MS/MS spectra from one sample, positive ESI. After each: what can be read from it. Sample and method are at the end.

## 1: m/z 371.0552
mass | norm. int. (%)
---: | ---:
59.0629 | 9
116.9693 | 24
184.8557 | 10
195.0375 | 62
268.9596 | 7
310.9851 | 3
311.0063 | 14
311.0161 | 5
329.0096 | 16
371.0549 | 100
Reads as metal adduct ion. This scan alone may not settle the call. (p = 0.68). tR 491 s.

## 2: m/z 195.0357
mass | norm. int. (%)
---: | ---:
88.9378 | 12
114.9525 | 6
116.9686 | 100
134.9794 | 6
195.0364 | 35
Reads as inorganic or metal-containing ion. (p = 0.80). tR 679 s.

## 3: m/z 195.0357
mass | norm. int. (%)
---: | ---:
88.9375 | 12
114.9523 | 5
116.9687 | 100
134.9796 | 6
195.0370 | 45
Reads as inorganic or metal-containing ion. (p = 0.80). tR 480 s.

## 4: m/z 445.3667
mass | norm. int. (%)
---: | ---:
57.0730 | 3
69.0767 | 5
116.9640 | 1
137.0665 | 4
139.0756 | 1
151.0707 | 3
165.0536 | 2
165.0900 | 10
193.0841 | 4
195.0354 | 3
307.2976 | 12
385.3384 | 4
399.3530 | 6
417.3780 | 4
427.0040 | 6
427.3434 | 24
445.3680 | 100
Ion formula probably C29H49O3+. The call may need more than this one scan. tR 529 s.

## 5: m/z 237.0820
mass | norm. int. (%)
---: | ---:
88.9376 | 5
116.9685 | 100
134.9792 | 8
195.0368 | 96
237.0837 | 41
Likely calcium adduct ion: CaC8H21O3S+. (p = 0.93). tR 534 s.

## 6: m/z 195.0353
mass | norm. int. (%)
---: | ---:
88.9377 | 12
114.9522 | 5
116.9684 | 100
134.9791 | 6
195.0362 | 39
Reads as inorganic or metal-containing ion. (p = 0.80). tR 526 s.

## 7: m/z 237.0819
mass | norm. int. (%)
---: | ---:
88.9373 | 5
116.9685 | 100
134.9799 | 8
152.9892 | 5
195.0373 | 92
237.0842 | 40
Likely calcium adduct ion: CaC8H21O3S+. (p = 0.93). tR 490 s.

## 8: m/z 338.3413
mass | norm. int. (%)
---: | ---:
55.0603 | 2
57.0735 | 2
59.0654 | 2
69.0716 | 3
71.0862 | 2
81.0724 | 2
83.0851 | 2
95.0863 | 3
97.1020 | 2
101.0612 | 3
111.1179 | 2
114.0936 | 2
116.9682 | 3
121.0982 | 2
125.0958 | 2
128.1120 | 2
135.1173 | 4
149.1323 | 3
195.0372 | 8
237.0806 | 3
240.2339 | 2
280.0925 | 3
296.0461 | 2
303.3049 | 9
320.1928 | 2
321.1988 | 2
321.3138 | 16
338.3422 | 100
Likely the lipid FA 22:1 amide (C22H43NO, [M+H]+). (p = 0.89). tR 692 s.
Assigned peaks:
- 338.3422: C22H44NO+ (precursor)
- 321.3138: C22H41O+ (NH3 lost)
- 303.3049: C22H39+ (H2O + NH3 lost)
- 240.2339: C15H30NO+ (C7H14 lost)
- 149.1323: C11H17+
- 135.1173: C10H15+
- 125.0958: C8H13O+
- 111.1179: C8H15+
- 97.1020: C7H13+
- 95.0863: C7H11+
- 83.0851: C6H11+
- 71.0862: C5H11+

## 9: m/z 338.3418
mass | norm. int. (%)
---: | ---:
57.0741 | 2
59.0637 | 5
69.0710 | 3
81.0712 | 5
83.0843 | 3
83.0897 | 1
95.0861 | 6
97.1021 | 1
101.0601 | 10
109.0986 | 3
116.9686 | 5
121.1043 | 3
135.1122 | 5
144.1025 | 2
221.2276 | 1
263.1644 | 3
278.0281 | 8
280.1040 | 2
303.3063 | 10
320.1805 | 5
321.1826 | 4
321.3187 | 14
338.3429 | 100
Composition C22H44NO+; not identified further. tR 542 s.

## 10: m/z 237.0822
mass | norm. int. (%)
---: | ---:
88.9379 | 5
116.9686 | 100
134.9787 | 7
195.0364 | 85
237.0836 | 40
Likely calcium adduct ion: CaC8H21O3S+. (p = 0.93). tR 680 s.

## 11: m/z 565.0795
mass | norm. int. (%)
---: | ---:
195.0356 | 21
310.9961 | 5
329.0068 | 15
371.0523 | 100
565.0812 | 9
Candidate ion formulas, none certain: C27H22N2O8PS+, score 0.09. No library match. tR 683 s.

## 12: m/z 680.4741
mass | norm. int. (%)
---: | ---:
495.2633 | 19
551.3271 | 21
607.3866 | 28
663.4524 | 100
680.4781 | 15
[M+NH4]+ of C42H63O4P; probably Tris(2,4-di-tert-butylphenyl)phosphate, CC(C)(C)c1ccc(OP(=O)(Oc2ccc(C(C)(C)C)cc2C(C)(C)C)Oc2ccc(C(C)(C)C)cc2C(C)(C)C)c(C(C)(C)C)c1 or a near isomer. (p = 0.78). tR 850 s.
Candidates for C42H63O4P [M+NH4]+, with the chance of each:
- Tris(2,4-di-tert-butylphenyl)phosphate, CC(C)(C)c1ccc(OP(=O)(Oc2ccc(C(C)(C)C)cc2C(C)(C)C)Oc2ccc(C(C)(C)C)cc2C(C)(C)C)c(C(C)(C)C)c1 36%
- tris(3,5-ditert-butylphenyl) phosphate, CC(C)(C)c1cc(OP(=O)(Oc2cc(C(C)(C)C)cc(C(C)(C)C)c2)Oc2cc(C(C)(C)C)cc(C(C)(C)C)c2)cc(C(C)(C)C)c1 4%
- other 60%
Assigned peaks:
- 680.4781: C42H67NO4P+ (precursor)
- 663.4524: C42H64O4P+ (NH3 lost)
- 607.3866: C38H56O4P+ (C4H11N lost)
- 551.3271: C34H48O4P+
- 495.2633: C30H40O4P+

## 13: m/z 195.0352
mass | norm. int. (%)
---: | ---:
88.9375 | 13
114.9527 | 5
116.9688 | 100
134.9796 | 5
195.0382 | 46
Reads as inorganic or metal-containing ion. (p = 0.80). tR 444 s.

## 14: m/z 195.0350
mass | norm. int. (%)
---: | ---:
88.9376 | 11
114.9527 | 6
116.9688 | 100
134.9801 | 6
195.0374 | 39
Reads as inorganic or metal-containing ion. (p = 0.80). tR 554 s.

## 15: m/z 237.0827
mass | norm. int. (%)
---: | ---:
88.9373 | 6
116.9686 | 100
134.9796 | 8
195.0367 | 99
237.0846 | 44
Likely calcium adduct ion: CaC8H21O3S+. (p = 0.93). tR 506 s.

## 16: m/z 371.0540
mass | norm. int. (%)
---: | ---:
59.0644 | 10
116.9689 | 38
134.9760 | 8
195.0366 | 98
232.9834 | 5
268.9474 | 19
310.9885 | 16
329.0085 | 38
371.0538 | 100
Reads as metal adduct ion. (p = 0.78). tR 518 s.

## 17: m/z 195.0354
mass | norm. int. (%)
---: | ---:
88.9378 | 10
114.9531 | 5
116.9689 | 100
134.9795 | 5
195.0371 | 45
Reads as inorganic or metal-containing ion. (p = 0.80). tR 470 s.

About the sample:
Source: Homo sapiens
Sample: clinical group: stopped therapy within 6 months due to arthralgia; material: serum; method: positive mode; treatment: before aromatase inhibitor therapy; time: baseline
Project: Metabolomics Workbench ST000695 - GNPS - Pilot metabolomics study of aromatase inhibitor associated arthralgias
